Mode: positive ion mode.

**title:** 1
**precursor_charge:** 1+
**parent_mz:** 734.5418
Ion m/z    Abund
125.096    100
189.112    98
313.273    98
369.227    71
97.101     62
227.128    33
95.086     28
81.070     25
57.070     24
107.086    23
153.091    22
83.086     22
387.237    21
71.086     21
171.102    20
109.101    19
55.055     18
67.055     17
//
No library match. Ranked ion formulas (unconfirmed): C39H76NO11+ (100% of fragment height). If C39H76NO11+: fragment formulas: 387.237 C20H35O7+, 369.227 C20H33O6+, 313.273 C19H37O3+, 227.128 C12H19O4+, 189.112 C9H17O4+, 171.102 C9H15O3+, 153.091 C9H13O2+, 109.101 C8H13+, 107.086 C8H11+, 97.101 C7H13+, 95.086 C7H11+, 83.086 C6H11+, 81.070 C6H9+, 71.086 C5H11+, 67.055 C5H7+, 57.070 C4H9+, 55.055 C4H7+. RT = 5.9 min

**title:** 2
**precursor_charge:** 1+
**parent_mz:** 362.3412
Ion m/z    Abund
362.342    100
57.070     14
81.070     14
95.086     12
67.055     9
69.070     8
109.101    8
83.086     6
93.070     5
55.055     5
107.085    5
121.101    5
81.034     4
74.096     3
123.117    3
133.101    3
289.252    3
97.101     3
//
Ion C24H44NO+, likely [M+H]+ of C24H43NO; structure open. Likely class: Fatty Acyls. (p = 0.93). RT = 6.0 min.
Assigned peaks: m/z 362.342 C24H44NO+ (precursor); m/z 289.252 C20H33O+ (C4H11N lost); m/z 123.117 C9H15+; m/z 109.101 C8H13+; m/z 107.085 C8H11+; m/z 97.101 C7H13+; m/z 95.086 C7H11+; m/z 93.070 C7H9+; m/z 83.086 C6H11+; m/z 81.070 C6H9+; m/z 81.034 C5H5O+; m/z 74.096 C4H12N+; m/z 69.070 C5H9+; m/z 67.055 C5H7+; m/z 57.070 C4H9+; m/z 55.055 C4H7+

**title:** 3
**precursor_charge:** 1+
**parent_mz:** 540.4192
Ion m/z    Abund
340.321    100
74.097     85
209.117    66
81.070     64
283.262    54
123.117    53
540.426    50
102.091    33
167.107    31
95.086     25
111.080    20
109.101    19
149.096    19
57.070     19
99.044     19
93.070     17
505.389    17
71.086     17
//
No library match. No confident formula. Small ions: 123.117 C9H15+, 111.080 C7H11O+, 109.101 C8H13+, 102.091 C5H12NO+, 99.044 C5H7O2+, 95.086 C7H11+, 93.070 C7H9+, 81.070 C6H9+, 74.097 C4H12N+, 71.086 C5H11+, 57.070 C4H9+. RT = 6.0 min

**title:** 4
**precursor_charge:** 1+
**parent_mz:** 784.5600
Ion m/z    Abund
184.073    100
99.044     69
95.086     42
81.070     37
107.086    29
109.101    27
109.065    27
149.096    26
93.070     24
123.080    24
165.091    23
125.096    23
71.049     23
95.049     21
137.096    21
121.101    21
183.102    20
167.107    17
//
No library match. No confident formula. Small ions: 149.096 C10H13O+, 137.096 C9H13O+, 109.101 C8H13+, 109.065 C7H9O+, 107.086 C8H11+, 99.044 C5H7O2+, 95.086 C7H11+, 95.049 C6H7O+, 93.070 C7H9+, 81.070 C6H9+, 71.049 C4H7O+. RT = 6.0 min

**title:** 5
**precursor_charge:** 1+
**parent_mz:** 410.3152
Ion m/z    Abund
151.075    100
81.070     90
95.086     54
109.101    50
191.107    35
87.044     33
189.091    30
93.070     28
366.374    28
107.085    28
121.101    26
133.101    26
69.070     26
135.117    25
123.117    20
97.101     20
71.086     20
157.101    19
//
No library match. No confident formula. Small ions: 157.101 C12H13+, 123.117 C9H15+, 109.101 C8H13+, 107.085 C8H11+, 97.101 C7H13+, 95.086 C7H11+, 93.070 C7H9+, 87.044 C4H7O2+, 81.070 C6H9+, 71.086 C5H11+, 69.070 C5H9+. RT = 6.1 min

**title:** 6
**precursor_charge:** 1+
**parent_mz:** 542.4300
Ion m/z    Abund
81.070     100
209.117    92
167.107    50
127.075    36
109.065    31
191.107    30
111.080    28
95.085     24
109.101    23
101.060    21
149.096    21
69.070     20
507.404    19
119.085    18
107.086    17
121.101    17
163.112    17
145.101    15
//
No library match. No confident formula. Small ions: 149.096 C10H13O+, 145.101 C11H13+, 119.085 C9H11+, 111.080 C7H11O+, 109.101 C8H13+, 109.065 C7H9O+, 107.086 C8H11+, 101.060 C5H9O2+, 95.085 C7H11+, 81.070 C6H9+, 69.070 C5H9+. RT = 6.2 min

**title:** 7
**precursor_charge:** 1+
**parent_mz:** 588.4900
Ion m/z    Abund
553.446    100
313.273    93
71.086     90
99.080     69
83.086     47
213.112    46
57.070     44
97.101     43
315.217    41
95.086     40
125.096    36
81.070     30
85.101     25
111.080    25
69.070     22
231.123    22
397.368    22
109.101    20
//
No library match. No confident formula. Small ions: 111.080 C7H11O+, 109.101 C8H13+, 99.080 C6H11O+, 97.101 C7H13+, 95.086 C7H11+, 85.101 C6H13+, 83.086 C6H11+, 81.070 C6H9+, 71.086 C5H11+, 69.070 C5H9+, 57.070 C4H9+. RT = 6.4 min

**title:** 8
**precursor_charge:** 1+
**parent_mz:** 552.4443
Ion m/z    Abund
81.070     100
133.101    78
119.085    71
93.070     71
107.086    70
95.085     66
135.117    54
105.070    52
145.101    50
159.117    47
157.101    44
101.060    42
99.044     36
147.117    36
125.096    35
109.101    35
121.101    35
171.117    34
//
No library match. Ranked ion formulas (unconfirmed): C29H62NO8+ (100% of fragment height). Small ions: 171.117 C13H15+, 159.117 C12H15+, 157.101 C12H13+, 147.117 C11H15+, 145.101 C11H13+, 119.085 C9H11+, 109.101 C8H13+, 107.086 C8H11+, 105.070 C8H9+, 101.060 C5H9O2+, 95.085 C7H11+, 93.070 C7H9+, 81.070 C6H9+. RT = 6.5 min

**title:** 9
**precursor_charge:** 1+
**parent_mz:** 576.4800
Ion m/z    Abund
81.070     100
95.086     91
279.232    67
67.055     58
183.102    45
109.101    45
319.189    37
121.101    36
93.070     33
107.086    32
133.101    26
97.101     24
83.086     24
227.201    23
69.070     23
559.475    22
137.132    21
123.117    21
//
Ion C32H66NO7+, likely [M+NH4]+ of C32H62O7; structure open. A better scan would help confirm this. (p = 0.72). RT = 6.5 min.
Assigned peaks: m/z 279.232 C18H31O2+; m/z 227.201 C14H27O2+; m/z 183.102 C10H15O3+; m/z 137.132 C10H17+; m/z 123.117 C9H15+; m/z 109.101 C8H13+; m/z 107.086 C8H11+; m/z 97.101 C7H13+; m/z 95.086 C7H11+; m/z 93.070 C7H9+; m/z 83.086 C6H11+; m/z 81.070 C6H9+; m/z 69.070 C5H9+; m/z 67.055 C5H7+
Possible structures for C32H62O7 [M+NH4]+ (probability): CCCCCCCCCCCC(=O)OCCOCCOCCOCCOC(=O)CCCCCCCCCCC (46%); none of these (54%)

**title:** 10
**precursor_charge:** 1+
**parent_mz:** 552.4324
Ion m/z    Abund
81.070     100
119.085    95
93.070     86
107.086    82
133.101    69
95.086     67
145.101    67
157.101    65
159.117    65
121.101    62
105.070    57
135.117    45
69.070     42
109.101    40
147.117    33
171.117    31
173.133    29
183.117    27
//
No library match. No confident formula. Small ions: 173.133 C13H17+, 171.117 C13H15+, 159.117 C12H15+, 157.101 C12H13+, 147.117 C11H15+, 145.101 C11H13+, 119.085 C9H11+, 109.101 C8H13+, 107.086 C8H11+, 105.070 C8H9+, 95.086 C7H11+, 93.070 C7H9+, 81.070 C6H9+, 69.070 C5H9+. RT = 6.5 min

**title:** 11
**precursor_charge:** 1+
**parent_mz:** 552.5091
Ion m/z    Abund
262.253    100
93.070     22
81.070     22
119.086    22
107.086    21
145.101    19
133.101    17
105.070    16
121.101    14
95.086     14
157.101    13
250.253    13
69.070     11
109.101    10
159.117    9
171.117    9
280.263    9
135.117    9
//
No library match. Ranked ion formulas (unconfirmed): C33H66N3O3+ (100% of fragment height). Small ions: 171.117 C13H15+, 159.117 C12H15+, 157.101 C12H13+, 145.101 C11H13+, 119.086 C9H11+, 109.101 C8H13+, 107.086 C8H11+, 105.070 C8H9+, 95.086 C7H11+, 93.070 C7H9+, 81.070 C6H9+, 69.070 C5H9+. RT = 6.8 min

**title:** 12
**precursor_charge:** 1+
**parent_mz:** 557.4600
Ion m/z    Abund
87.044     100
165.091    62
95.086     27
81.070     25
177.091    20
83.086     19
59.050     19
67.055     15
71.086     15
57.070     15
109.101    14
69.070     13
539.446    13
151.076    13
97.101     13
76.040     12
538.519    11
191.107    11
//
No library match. No confident formula. Small ions: 109.101 C8H13+, 97.101 C7H13+, 95.086 C7H11+, 87.044 C4H7O2+, 83.086 C6H11+, 81.070 C6H9+, 76.040 C2H6NO2+, 71.086 C5H11+, 69.070 C5H9+, 67.055 C5H7+, 59.050 C3H7O+, 57.070 C4H9+. RT = 7.0 min

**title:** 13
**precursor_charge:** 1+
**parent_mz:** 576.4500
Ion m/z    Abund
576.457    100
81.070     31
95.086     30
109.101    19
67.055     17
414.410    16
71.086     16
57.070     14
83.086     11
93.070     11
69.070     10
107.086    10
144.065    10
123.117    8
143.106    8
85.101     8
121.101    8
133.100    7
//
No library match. No confident formula. Small ions: 144.065 C6H10NO3+, 123.117 C9H15+, 109.101 C8H13+, 107.086 C8H11+, 95.086 C7H11+, 93.070 C7H9+, 85.101 C6H13+, 83.086 C6H11+, 81.070 C6H9+, 71.086 C5H11+, 69.070 C5H9+, 67.055 C5H7+, 57.070 C4H9+. RT = 7.0 min

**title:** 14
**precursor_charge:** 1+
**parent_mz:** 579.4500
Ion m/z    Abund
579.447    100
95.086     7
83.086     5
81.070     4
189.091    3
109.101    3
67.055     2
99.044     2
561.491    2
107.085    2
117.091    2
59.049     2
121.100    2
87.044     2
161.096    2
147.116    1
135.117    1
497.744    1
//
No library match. Ranked ion formulas (unconfirmed): C37H59N2O3+ (87% of fragment height); C30H64N2O6P+ (87% of fragment height). Small ions: 147.116 C11H15+, 109.101 C8H13+, 107.085 C8H11+, 99.044 C5H7O2+, 95.086 C7H11+, 87.044 C4H7O2+, 83.086 C6H11+, 81.070 C6H9+, 67.055 C5H7+, 59.049 C3H7O+. RT = 7.1 min

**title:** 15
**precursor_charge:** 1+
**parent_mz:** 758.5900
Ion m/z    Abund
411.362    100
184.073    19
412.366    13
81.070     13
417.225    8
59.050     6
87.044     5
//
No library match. No confident formula. Small ions: 81.070 C6H9+, 59.050 C3H7O+. RT = 7.3 min

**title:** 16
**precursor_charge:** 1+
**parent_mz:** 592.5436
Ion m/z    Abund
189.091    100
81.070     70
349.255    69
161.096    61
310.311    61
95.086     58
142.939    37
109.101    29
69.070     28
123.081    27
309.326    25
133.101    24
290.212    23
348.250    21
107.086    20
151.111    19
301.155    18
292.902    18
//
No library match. No confident formula. Small ions: 109.101 C8H13+, 107.086 C8H11+, 95.086 C7H11+, 81.070 C6H9+, 69.070 C5H9+. RT = 7.4 min

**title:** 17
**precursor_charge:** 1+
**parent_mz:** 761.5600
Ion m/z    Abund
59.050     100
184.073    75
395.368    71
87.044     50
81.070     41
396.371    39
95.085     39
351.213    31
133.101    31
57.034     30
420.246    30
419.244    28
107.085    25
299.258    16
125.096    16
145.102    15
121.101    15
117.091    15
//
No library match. No confident formula. Small ions: 145.102 C11H13+, 117.091 C6H13O2+, 107.085 C8H11+, 95.085 C7H11+, 87.044 C4H7O2+, 81.070 C6H9+, 59.050 C3H7O+, 57.034 C3H5O+. RT = 7.5 min

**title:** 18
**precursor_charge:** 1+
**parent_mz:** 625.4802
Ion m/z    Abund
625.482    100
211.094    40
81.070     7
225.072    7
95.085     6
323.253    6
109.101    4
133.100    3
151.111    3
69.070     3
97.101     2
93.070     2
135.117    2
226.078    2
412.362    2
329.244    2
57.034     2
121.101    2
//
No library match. No confident formula. Small ions: 109.101 C8H13+, 97.101 C7H13+, 95.085 C7H11+, 93.070 C7H9+, 81.070 C6H9+, 69.070 C5H9+. RT = 7.6 min

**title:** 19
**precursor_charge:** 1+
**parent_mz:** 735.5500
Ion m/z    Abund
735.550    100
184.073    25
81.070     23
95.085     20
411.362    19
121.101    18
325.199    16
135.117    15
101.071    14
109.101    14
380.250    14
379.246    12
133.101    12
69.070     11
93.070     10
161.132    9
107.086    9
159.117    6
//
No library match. No confident formula. Small ions: 161.132 C12H17+, 159.117 C12H15+, 109.101 C8H13+, 107.086 C8H11+, 101.071 C4H9N2O+, 95.085 C7H11+, 93.070 C7H9+, 81.070 C6H9+, 69.070 C5H9+. RT = 7.6 min

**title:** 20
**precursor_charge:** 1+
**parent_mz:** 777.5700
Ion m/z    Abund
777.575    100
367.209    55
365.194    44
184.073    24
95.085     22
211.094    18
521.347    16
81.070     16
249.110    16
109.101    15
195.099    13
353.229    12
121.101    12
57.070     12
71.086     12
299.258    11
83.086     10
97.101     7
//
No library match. No confident formula. Small ions: 109.101 C8H13+, 97.101 C7H13+, 95.085 C7H11+, 83.086 C6H11+, 81.070 C6H9+, 71.086 C5H11+, 57.070 C4H9+. RT = 7.7 min

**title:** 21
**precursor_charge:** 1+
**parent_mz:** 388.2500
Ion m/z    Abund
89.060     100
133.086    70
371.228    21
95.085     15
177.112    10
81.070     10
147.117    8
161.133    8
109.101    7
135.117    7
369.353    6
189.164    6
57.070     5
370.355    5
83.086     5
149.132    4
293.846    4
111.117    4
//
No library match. Ranked ion formulas (unconfirmed): C20H38NO4S+ (77% of fragment height). Small ions: 161.133 C12H17+, 147.117 C11H15+, 109.101 C8H13+, 95.085 C7H11+, 89.060 C4H9O2+, 81.070 C6H9+, 57.070 C4H9+. RT = 8.0 min

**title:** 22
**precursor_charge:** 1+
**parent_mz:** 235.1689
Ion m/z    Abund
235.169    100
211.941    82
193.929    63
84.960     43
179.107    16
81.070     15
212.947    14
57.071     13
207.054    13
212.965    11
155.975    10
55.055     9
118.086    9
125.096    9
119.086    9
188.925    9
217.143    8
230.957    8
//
Best ion formula, uncertain: C15H23O2+. Much of the strong signal is not assigned to this ion. RT = 8.2 min

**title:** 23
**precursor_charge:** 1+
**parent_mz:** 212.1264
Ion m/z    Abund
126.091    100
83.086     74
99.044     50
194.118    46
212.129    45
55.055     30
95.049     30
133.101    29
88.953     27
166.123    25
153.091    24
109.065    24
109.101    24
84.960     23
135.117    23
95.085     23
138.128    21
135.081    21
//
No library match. No confident formula. Small ions: 166.123 C10H16NO+, 138.128 C9H16N+, 135.081 C9H11O+, 126.091 C7H12NO+, 109.101 C8H13+, 109.065 C7H9O+, 99.044 C5H7O2+, 95.085 C7H11+, 95.049 C6H7O+, 83.086 C6H11+, 55.055 C4H7+. RT = 8.3 min

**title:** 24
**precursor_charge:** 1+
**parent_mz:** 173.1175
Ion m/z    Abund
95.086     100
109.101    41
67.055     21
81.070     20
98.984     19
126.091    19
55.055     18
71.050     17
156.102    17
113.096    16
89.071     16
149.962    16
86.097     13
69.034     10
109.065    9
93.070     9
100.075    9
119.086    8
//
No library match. No confident formula. Losses from the precursor: C2H4O2 to 113.096, CH2O2 + H2O to 109.101. Small ions: 126.091 C7H12NO+, 113.096 C7H13O+, 109.101 C8H13+, 95.086 C7H11+, 81.070 C6H9+, 71.050 C4H7O+, 69.034 C4H5O+, 67.055 C5H7+, 55.055 C4H7+. RT = 8.6 min

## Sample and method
Source: Homo sapiens
MS platform: Q Exactive
This injection: material: feces; extract: ethanol-water (9:1); clinical group: healthy; method: C18 positive ESI, Q Exactive
Project: Amerindians UrbanizationGradient
